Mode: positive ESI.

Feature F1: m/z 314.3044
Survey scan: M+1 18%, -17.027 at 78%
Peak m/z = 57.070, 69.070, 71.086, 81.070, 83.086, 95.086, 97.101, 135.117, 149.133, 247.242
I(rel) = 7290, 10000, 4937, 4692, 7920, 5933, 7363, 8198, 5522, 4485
C19H40NO2+; most likely C19H36O2 as [M+NH4]+. No structure assigned. Likely class: Fatty Acyls. Confidence 0.72. tR 2113 s.
Peak assignments: m/z 57.070 C4H9+ | m/z 69.070 C5H9+ | m/z 71.086 C5H11+ | m/z 81.070 C6H9+ | m/z 83.086 C6H11+ | m/z 95.086 C7H11+ | m/z 97.101 C7H13+ | m/z 135.117 C10H15+ (loss of C9H25NO2) | m/z 149.133 C11H17+ (loss of C8H23NO2) | m/z 247.242 C18H31+ (loss of CH9NO2)

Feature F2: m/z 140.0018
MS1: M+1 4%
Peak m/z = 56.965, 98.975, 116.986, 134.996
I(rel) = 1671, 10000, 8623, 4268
Likely inorganic or metal-containing ion. Confidence 0.80. tR 2113 s.

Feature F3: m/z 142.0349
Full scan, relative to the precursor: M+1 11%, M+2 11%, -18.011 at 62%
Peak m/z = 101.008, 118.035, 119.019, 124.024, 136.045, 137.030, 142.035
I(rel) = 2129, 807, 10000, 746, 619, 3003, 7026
Likely magnesium adduct ion: MgC4H8NO3+. Confidence 0.95. tR 2114 s.

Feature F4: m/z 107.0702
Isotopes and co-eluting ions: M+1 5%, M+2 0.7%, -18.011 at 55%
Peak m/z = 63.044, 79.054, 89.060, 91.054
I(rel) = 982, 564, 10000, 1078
[M+H]+ of C4H10O3, probably Diethylene glycol, OCCOCCO. Likely class: Organooxygen compounds. Confidence 0.71. tR 2119 s.
Peak assignments: m/z 63.044 C2H7O2+ (loss of C2H4O) | m/z 89.060 C4H9O2+ (loss of H2O)
Chance of each structure for C4H10O3 [M+H]+: Diethylene glycol, OCCOCCO: 0.71 | other: 0.29

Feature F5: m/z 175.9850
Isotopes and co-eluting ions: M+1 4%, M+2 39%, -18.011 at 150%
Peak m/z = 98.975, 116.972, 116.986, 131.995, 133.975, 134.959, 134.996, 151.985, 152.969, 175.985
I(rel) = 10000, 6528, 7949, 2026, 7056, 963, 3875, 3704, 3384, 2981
Likely inorganic or metal-containing ion. Confidence 0.80. tR 2116 s.

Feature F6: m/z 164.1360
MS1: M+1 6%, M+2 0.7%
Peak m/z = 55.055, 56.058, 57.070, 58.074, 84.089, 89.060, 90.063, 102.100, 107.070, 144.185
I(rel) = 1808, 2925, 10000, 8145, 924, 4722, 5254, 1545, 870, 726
No annotation. tR 2112 s.

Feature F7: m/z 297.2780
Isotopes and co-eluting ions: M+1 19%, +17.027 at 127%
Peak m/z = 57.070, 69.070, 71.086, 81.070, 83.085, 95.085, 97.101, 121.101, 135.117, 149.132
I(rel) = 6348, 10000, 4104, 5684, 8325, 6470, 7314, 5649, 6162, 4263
A weak lead: FA 18:1 methyl ester, C19H36O2, [M+H]+. Confidence 0.65. tR 2113 s.
Peak assignments: m/z 57.070 C4H9+ | m/z 69.070 C5H9+ | m/z 71.086 C5H11+ | m/z 81.070 C6H9+ | m/z 83.085 C6H11+ | m/z 95.085 C7H11+ | m/z 97.101 C7H13+ | m/z 121.101 C9H13+ (loss of C10H24O2) | m/z 135.117 C10H15+ (loss of C9H22O2) | m/z 149.132 C11H17+ (loss of C8H20O2)

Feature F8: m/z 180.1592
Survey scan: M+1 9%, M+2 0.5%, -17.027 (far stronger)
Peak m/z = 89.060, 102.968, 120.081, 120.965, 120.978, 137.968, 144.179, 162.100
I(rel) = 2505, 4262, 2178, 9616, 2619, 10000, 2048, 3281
Likely inorganic or metal-containing ion. This scan alone may not settle the call. Confidence 0.78. tR 2115 s.

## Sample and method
Organism or sample type: Mus musculus
Mass spectrometer: Thermo Exactive Plus Orbitrap
Method: HILIC, positive mode
Time: 9 h
Material: bone marrow-derived macrophages
Treatment: LPS
Genotype: wild type
Sample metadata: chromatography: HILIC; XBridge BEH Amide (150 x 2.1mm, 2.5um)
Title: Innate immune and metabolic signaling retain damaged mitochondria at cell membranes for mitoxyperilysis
